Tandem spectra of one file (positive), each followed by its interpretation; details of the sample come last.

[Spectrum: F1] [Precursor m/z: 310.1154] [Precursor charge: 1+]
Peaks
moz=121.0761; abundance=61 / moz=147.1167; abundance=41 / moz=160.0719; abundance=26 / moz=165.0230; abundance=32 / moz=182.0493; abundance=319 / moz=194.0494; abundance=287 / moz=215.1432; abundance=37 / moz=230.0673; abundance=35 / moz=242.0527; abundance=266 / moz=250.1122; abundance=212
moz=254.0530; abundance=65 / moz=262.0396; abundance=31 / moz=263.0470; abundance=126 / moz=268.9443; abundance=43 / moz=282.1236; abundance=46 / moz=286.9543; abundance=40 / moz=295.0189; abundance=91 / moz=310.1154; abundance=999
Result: Best ion formula, uncertain: C13H20N5S2+. (p = 0.63). RT = 265 s.
Ranked candidates for C13H19N5S2 [M+H]+: CC1(C)CCN(c2nc(NN)nc3sccc23)CCS1, p=0.44 | something else, p=0.56
Peak assignments: 121.0761 = C7H9N2+ loss of C6H11N3S2 | 165.0230 = C6H5N4S+ loss of C7H15NS | 182.0493 = C6H8N5S+ loss of C7H12S | 194.0494 = C7H8N5S+ loss of C6H12S | 215.1432 = C13H17N3+• | 242.0527 = C8H12N5S2+ loss of C5H8 | 250.1122 = C11H16N5S+ loss of C2H4S | 254.0530 = C9H12N5S2+ loss of C4H8 | 310.1154 = C13H20N5S2+ precursor

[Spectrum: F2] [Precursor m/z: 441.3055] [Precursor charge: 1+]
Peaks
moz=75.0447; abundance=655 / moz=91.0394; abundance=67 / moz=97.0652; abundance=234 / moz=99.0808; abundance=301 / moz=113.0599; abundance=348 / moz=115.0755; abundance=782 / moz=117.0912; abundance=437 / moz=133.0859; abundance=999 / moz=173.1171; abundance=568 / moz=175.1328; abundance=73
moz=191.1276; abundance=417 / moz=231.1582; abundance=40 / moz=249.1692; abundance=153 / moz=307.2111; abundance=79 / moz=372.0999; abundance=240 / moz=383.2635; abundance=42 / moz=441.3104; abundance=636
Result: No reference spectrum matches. Tentative formulas, best first: C21H45O9+ (89% of fragment height). If right, neutral C21H44O9, [M+H]+. Under C21H45O9+: main product ions: 383.2635 C18H39O8+, 307.2111 C15H31O6+, 249.1692 C12H25O5+, 231.1582 C12H23O4+, 191.1276 C9H19O4+, 175.1328 C9H19O3+, 173.1171 C9H17O3+, 133.0859 C6H13O3+, 117.0912 C6H13O2+, 115.0755 C6H11O2+, 113.0599 C6H9O2+, 99.0808 C6H11O+, 97.0652 C6H9O+, 91.0394 C3H7O3+, 75.0447 C3H7O2+. RT = 265 s

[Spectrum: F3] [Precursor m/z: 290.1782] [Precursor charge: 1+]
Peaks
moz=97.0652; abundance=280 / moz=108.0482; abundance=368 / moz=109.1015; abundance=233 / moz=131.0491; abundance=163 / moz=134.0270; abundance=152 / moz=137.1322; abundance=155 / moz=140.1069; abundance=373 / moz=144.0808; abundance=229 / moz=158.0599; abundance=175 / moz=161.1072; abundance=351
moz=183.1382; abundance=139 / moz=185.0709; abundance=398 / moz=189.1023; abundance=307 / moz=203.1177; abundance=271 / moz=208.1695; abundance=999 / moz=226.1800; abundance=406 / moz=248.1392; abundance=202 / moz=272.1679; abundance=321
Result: Best ion formula, uncertain: C14H28NO3S+. (p = 0.60). RT = 266 s.
Peak assignments: 97.0652 = C6H9O+ loss of C8H19NO2S | 108.0482 = C3H10NOS+ loss of C11H18O2 | 109.1015 = C8H13+ loss of C6H15NO3S | 131.0491 = C9H7O+ loss of C5H21NO2S | 134.0270 = C4H8NO2S+ loss of C10H20O | 137.1322 = C10H17+ loss of C4H11NO3S | 140.1069 = C8H14NO+ loss of C6H14O2S | 144.0808 = C10H10N+ loss of C4H18O3S | 183.1382 = C11H19O2+ loss of C3H9NOS | 208.1695 = C13H22NO+ loss of CH6O2S | 226.1800 = C13H24NO2+ loss of CH4OS | 272.1679 = C14H26NO2S+ loss of H2O

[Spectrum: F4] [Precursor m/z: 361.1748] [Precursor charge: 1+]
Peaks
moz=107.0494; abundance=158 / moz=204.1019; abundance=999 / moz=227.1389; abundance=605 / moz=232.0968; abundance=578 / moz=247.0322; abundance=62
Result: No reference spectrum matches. Tentative formulas, best first: C19H25N2O5+ (85% of fragment height). If right, neutral C19H24N2O5, [M+H]+. Under C19H25N2O5+: main product ions: 232.0968 C13H14NO3+, 227.1389 C11H19N2O3+, 204.1019 C12H14NO2+, 107.0494 C7H7O+. RT = 268 s

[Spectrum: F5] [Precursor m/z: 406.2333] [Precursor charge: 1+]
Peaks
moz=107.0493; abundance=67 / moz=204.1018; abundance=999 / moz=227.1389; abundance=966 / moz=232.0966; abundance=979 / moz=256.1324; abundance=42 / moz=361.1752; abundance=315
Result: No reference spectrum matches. Tentative formulas, best first: C21H32N3O5+ (93% of fragment height). If right, neutral C21H31N3O5, [M+H]+. Under C21H32N3O5+: fragment formulas: 361.1752 C19H25N2O5+, 256.1324 C16H18NO2+, 232.0966 C13H14NO3+, 227.1389 C11H19N2O3+, 204.1018 C12H14NO2+, 107.0493 C7H7O+. Precursor loses C2H7N to 361.1752. RT = 268 s

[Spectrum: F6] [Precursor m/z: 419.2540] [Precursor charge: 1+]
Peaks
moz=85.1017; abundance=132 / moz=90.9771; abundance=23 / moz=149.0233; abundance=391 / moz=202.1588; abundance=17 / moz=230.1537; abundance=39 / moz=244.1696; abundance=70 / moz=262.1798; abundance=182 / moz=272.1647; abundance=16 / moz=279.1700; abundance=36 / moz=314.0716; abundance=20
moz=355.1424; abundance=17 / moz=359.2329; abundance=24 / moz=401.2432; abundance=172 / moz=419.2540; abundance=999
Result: Best ion formula, uncertain: C23H35N2O5+. (p = 0.84). RT = 271 s.
Peak assignments: 85.1017 = C6H13+ | 149.0233 = C8H5O3+ | 202.1588 = C14H20N+ | 230.1537 = C15H20NO+ loss of C8H15NO4 | 244.1696 = C16H22NO+ loss of C7H13NO4 | 262.1798 = C16H24NO2+ loss of C7H11NO3 | 272.1647 = C17H22NO2+ loss of C6H13NO3 | 279.1700 = C15H23N2O3+ loss of C8H12O2 | 359.2329 = C21H31N2O3+ loss of C2H4O2 | 401.2432 = C23H33N2O4+ loss of H2O | 419.2540 = C23H35N2O5+ precursor

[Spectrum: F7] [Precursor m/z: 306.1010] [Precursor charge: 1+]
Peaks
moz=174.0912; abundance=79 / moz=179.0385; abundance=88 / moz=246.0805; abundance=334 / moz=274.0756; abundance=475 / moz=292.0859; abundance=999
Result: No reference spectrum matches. Tentative formulas, best first: C12H20NO6S+ (94% of fragment height). If right, neutral C12H19NO6S, [M+H]+. Under C12H20NO6S+: assigned ions: 292.0859 C11H18NO6S+, 274.0756 C11H16NO5S+, 246.0805 C10H16NO4S+, 179.0385 C6H11O4S+, 174.0912 C11H12NO+. Precursor loses CH4O to 274.0756, C2H4O2 to 246.0805. RT = 272 s

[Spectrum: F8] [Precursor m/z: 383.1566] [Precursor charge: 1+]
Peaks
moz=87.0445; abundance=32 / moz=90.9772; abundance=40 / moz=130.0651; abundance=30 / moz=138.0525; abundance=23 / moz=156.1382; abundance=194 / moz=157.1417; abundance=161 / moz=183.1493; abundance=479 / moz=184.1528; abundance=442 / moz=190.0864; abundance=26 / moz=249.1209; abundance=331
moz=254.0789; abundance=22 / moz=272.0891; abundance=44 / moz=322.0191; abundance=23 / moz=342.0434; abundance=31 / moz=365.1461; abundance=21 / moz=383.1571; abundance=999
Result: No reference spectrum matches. Formula: undetermined. Fragments with one fitting formula: 130.0651 C9H8N+, 87.0445 C4H7O2+. RT = 272 s

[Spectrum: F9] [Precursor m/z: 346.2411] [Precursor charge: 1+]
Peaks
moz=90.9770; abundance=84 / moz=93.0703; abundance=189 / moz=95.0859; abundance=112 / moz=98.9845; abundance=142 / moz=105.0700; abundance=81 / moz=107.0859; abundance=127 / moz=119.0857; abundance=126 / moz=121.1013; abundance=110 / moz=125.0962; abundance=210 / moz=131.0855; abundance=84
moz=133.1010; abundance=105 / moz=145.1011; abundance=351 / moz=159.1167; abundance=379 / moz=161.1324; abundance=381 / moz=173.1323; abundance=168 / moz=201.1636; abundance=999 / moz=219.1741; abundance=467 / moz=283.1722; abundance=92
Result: Best ion formula, uncertain: C18H36NO3S+. (p = 0.58). RT = 275 s.
Peak assignments: 93.0703 = C7H9+ | 95.0859 = C7H11+ | 105.0700 = C8H9+ | 107.0859 = C8H11+ | 119.0857 = C9H11+ | 121.1013 = C9H13+ | 125.0962 = C8H13O+ | 131.0855 = C10H11+ | 133.1010 = C10H13+ | 145.1011 = C11H13+ | 159.1167 = C12H15+ loss of C6H21NO3S | 161.1324 = C12H17+ loss of C6H19NO3S | 173.1323 = C13H17+ loss of C5H19NO3S | 201.1636 = C15H21+ loss of C3H15NO3S | 219.1741 = C15H23O+ loss of C3H13NO2S | 283.1722 = C16H27O2S+ loss of C2H9NO

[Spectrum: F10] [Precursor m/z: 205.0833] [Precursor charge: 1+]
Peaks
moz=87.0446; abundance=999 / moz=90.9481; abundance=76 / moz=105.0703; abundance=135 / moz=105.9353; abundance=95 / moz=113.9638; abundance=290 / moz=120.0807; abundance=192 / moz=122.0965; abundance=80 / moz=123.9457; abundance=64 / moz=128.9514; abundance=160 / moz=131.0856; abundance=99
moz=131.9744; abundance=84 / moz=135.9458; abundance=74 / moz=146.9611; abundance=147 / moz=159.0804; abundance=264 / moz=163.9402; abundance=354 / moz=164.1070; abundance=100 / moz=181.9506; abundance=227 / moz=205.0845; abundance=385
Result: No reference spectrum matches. Formula: undetermined. Fragments with one fitting formula: 105.0703 C8H9+, 87.0446 C4H7O2+. RT = 280 s

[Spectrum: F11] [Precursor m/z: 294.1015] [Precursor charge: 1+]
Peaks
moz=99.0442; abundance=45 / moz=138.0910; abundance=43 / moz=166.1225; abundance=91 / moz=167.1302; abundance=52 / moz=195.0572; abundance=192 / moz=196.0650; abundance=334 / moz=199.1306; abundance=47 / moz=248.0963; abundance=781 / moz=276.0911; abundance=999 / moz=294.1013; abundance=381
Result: C12H16N5O2S+; most likely C12H15N5O2S as [M+H]+. No structure assigned. (p = 0.74). RT = 281 s.
Ranked candidates for C12H15N5O2S [M+H]+: CSc1nc(NCC=C(C)C(=O)O)c2ncn(C)c2n1 (in silico), p=0.15 | something else, p=0.85
Peak assignments: 99.0442 = C5H7O2+ loss of C7H9N5S | 138.0910 = C8H12NO+ loss of C4H4N4OS | 166.1225 = C10H16NO+ loss of C2N4OS | 195.0572 = C7H9N5S+• | 196.0650 = C7H10N5S+ loss of C5H6O2 | 248.0963 = C11H14N5S+ loss of CH2O2 | 276.0911 = C12H14N5OS+ loss of H2O | 294.1013 = C12H16N5O2S+ precursor

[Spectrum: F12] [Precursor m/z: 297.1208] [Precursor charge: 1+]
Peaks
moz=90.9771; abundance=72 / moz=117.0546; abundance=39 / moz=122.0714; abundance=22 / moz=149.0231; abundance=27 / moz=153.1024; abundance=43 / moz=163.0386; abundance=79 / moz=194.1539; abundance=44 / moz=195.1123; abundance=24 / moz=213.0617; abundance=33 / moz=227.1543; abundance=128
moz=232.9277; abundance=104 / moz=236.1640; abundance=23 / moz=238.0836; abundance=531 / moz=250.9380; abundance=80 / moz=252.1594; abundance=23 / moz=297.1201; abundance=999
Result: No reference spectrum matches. Tentative formulas, best first: C12H17N4O5+ (52% of fragment height). Fragments with one fitting formula: 117.0546 C5H9O3+. RT = 282 s

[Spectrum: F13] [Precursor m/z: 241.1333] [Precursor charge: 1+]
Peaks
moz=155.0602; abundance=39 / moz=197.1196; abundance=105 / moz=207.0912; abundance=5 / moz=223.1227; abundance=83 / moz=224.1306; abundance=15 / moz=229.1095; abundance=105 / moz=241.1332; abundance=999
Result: C15H17N2O+; most likely C15H16N2O as [M+H]+. No structure assigned. (p = 0.86). RT = 289 s.
Peak assignments: 155.0602 = C10H7N2+ loss of C5H10O | 197.1196 = C14H15N+• | 207.0912 = C14H11N2+ loss of CH6O | 223.1227 = C15H15N2+ loss of H2O | 224.1306 = C15H16N2+• | 241.1332 = C15H17N2O+ precursor

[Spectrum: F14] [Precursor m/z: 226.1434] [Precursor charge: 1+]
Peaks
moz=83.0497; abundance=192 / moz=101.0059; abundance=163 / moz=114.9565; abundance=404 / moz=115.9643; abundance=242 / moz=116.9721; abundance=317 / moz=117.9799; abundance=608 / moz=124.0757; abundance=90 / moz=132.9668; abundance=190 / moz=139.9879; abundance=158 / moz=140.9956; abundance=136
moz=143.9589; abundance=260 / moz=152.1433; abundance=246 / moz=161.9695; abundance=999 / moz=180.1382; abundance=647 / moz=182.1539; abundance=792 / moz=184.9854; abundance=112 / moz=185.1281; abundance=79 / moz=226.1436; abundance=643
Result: C12H20NO3+; most likely C12H19NO3 as [M+H]+. No structure assigned. Much of the strong signal is not assigned to this ion. RT = 291 s

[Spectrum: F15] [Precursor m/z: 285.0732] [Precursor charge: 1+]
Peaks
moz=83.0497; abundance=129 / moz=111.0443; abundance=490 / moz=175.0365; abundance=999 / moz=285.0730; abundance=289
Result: Best ion formula, uncertain: C14H14NaO5+. (p = 0.51). RT = 292 s.
Peak assignments: 83.0497 = C5H7O+ | 111.0443 = C6H7O2+ loss of C8H7NaO3 | 175.0365 = C8H8NaO3+ loss of C6H6O2 | 285.0730 = C14H14NaO5+ precursor

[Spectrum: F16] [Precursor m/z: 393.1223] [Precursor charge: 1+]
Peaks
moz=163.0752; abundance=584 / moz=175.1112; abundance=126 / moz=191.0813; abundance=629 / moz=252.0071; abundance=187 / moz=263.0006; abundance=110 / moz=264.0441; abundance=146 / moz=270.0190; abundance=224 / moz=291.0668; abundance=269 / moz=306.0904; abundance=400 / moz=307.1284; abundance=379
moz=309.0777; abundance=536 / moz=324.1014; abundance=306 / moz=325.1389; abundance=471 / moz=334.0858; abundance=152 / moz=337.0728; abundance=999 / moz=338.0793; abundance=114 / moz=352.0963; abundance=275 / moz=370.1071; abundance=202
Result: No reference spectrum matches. Tentative formulas, best first: C17H21N4O5S+ (89% of fragment height). If right, neutral C17H20N4O5S, [M+H]+. Under C17H21N4O5S+: fragments: 352.0963 C15H18N3O5S+, 338.0793 C14H16N3O5S+, 334.0858 C15H16N3O4S+, 324.1014 C14H18N3O4S+, 307.1284 C15H19N2O5+, 306.0904 C14H16N3O3S+, 270.0190 C9H8N3O5S+, 264.0441 C11H10N3O3S+, 263.0006 C12H7O5S+, 252.0071 C9H6N3O4S+, 191.0813 C10H11N2O2+, 175.1112 C12H15O+, 163.0752 C10H11O2+. RT = 294 s

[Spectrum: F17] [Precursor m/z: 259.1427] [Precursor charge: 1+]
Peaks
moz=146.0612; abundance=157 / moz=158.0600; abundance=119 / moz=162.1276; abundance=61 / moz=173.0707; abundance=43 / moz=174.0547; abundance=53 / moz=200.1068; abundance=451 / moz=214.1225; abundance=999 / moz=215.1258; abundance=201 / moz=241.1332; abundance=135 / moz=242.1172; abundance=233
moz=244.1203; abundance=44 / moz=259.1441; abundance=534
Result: C15H19N2O2+; most likely C15H18N2O2 as [M+H]+. No structure assigned. (p = 0.78). RT = 299 s.
Peak assignments: 146.0612 = C9H8NO+ loss of C6H11NO | 158.0600 = C10H8NO+ loss of C5H11NO | 162.1276 = C11H16N+ loss of C4H3NO2 | 173.0707 = C10H9N2O+ loss of C5H10O | 174.0547 = C10H8NO2+ loss of C5H11N | 200.1068 = C13H14NO+ loss of C2H5NO | 214.1225 = C14H16NO+ loss of CH3NO | 241.1332 = C15H17N2O+ loss of H2O | 242.1172 = C15H16NO2+ loss of NH3 | 259.1441 = C15H19N2O2+ precursor

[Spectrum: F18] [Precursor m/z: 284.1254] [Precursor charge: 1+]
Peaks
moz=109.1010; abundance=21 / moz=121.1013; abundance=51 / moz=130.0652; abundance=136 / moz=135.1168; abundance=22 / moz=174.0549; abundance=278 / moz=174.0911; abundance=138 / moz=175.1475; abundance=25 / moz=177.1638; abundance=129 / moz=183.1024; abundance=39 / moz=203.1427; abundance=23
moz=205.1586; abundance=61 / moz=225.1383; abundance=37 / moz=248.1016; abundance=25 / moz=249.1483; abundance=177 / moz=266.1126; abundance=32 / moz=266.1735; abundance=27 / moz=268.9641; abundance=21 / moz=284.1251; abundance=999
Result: C15H19NNaO3+; most likely C15H19NO3 as [M+Na]+. No structure assigned. Another ion of the same compound would help confirm this. (p = 0.73). RT = 301 s.
Peak assignments: 109.1010 = C8H13+ loss of C7H6NNaO3 | 121.1013 = C9H13+ loss of C6H6NNaO3 | 130.0652 = C9H8N+ loss of C6H11NaO3 | 135.1168 = C10H15+ loss of C5H4NNaO3 | 174.0549 = C10H8NO2+ loss of C5H11NaO | 174.0911 = C11H12NO+ loss of C4H7NaO2 | 175.1475 = C13H19+ loss of C2NNaO3 | 183.1024 = C10H15O3+ loss of C5H4NNa | 203.1427 = C14H19O+ loss of CNNaO2 | 284.1251 = C15H19NNaO3+ precursor

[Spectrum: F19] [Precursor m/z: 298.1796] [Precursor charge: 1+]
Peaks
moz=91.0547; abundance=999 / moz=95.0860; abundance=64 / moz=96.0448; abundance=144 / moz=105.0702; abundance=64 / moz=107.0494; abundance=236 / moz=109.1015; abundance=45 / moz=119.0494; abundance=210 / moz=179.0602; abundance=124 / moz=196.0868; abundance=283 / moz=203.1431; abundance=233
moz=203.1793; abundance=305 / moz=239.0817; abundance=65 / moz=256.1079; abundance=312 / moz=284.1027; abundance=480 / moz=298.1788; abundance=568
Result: C19H24NO2+; most likely C19H23NO2 as [M+H]+. No structure assigned. (p = 0.85). RT = 302 s.
Peak assignments: 91.0547 = C7H7+ | 95.0860 = C7H11+ | 96.0448 = C5H6NO+ | 105.0702 = C8H9+ loss of C11H15NO2 | 107.0494 = C7H7O+ loss of C12H17NO | 109.1015 = C8H13+ loss of C11H11NO2 | 119.0494 = C8H7O+ loss of C11H17NO | 203.1431 = C14H19O+ loss of C5H5NO | 298.1788 = C19H24NO2+ precursor

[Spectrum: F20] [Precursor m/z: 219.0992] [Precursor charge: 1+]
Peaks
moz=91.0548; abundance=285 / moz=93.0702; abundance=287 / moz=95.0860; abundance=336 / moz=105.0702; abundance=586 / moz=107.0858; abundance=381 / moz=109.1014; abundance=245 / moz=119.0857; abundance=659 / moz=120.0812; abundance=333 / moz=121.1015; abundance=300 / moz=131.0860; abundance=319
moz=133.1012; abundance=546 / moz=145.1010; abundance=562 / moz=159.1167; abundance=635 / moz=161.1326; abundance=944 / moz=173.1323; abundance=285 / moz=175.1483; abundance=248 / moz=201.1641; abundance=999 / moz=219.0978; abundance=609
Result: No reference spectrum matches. Formula: undetermined. Fragments with one fitting formula: 133.1012 C10H13+, 121.1015 C9H13+, 119.0857 C9H11+, 109.1014 C8H13+, 107.0858 C8H11+, 105.0702 C8H9+, 95.0860 C7H11+, 93.0702 C7H9+, 91.0548 C7H7+. Commonly read as 91.0548 (benzyl or tropylium), though other structures fit. RT = 313 s

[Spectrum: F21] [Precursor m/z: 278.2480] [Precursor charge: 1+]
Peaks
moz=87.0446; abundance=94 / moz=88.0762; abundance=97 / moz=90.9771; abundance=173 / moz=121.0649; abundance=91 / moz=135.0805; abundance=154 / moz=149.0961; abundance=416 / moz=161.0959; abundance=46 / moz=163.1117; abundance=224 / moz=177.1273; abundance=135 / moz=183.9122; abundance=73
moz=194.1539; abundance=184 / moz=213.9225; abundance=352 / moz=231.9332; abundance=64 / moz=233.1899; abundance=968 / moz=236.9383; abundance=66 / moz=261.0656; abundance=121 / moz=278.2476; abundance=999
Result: C18H32NO+; most likely C18H31NO as [M+H]+. No structure assigned. (p = 0.84). RT = 319 s.
Peak assignments: 88.0762 = C4H10NO+ loss of C14H22 | 121.0649 = C8H9O+ loss of C10H23N | 135.0805 = C9H11O+ loss of C9H21N | 149.0961 = C10H13O+ loss of C8H19N | 163.1117 = C11H15O+ loss of C7H17N | 177.1273 = C12H17O+ loss of C6H15N | 194.1539 = C12H20NO+ loss of C6H12 | 233.1899 = C16H25O+ loss of C2H7N | 278.2476 = C18H32NO+ precursor

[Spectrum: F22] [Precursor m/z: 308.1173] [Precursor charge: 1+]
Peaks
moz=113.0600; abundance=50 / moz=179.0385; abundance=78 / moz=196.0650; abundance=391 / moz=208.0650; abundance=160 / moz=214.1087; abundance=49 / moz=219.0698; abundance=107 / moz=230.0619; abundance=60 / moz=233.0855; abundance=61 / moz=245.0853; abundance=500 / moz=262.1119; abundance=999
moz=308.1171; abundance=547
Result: C13H18N5O2S+; most likely C13H17N5O2S as [M+H]+. No structure assigned. (p = 0.80). RT = 329 s.
Peak assignments: 113.0600 = C6H9O2+ loss of C7H9N5S | 179.0385 = C7H7N4S+ loss of C6H11NO2 | 196.0650 = C7H10N5S+ loss of C6H8O2 | 208.0650 = C8H10N5S+ loss of C5H8O2 | 214.1087 = C11H12N5+ loss of C2H6O2S | 219.0698 = C10H11N4S+ loss of C3H7NO2 | 233.0855 = C11H13N4S+ loss of C2H5NO2 | 245.0853 = C12H13N4S+ loss of CH5NO2 | 262.1119 = C12H16N5S+ loss of CH2O2 | 308.1171 = C13H18N5O2S+ precursor

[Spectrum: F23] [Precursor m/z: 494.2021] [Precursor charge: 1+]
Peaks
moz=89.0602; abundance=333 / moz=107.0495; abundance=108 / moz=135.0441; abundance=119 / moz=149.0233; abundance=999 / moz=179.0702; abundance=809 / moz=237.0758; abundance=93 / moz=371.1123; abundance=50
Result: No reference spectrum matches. Tentative formulas, best first: C24H32NO10+ (96% of fragment height). If right, neutral C24H28O10, [M+NH4]+. Under C24H32NO10+: assigned ions: 237.0758 C12H13O5+, 179.0702 C10H11O3+, 149.0233 C8H5O3+, 135.0441 C8H7O2+, 107.0495 C7H7O+, 89.0602 C4H9O2+. RT = 331 s

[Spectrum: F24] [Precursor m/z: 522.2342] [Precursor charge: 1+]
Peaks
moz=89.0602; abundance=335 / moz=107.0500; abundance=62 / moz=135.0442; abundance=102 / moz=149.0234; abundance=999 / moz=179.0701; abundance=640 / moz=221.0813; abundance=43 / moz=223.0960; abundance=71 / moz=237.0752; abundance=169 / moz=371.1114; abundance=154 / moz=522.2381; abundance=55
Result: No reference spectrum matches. Formula: undetermined. Fragments with one fitting formula: 107.0500 C7H7O+, 89.0602 C4H9O2+. Commonly read as 89.0602 (polyethylene glycol unit), though other structures fit. RT = 331 s

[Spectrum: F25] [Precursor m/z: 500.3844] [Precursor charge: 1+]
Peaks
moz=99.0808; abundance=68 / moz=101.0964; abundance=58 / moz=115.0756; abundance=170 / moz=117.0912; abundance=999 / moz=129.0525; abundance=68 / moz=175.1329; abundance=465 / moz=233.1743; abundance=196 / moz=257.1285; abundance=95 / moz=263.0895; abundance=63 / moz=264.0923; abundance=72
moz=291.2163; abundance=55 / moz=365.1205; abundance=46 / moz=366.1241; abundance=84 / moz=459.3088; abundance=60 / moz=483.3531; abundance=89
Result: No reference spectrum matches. Tentative formulas, best first: C30H50N3O3+ (64% of fragment height). Fragments with one fitting formula: 115.0756 C6H11O2+, 101.0964 C6H13O+, 99.0808 C6H11O+. RT = 331 s

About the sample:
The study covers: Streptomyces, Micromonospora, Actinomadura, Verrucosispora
Instrument: Q Exactive
Strain: PTE-023
Material: bacterial culture crude extract
Extract: ethyl acetate
Method: Q Exactive, C18, positive mode
Medium: medium A1
Time: 7 days
Data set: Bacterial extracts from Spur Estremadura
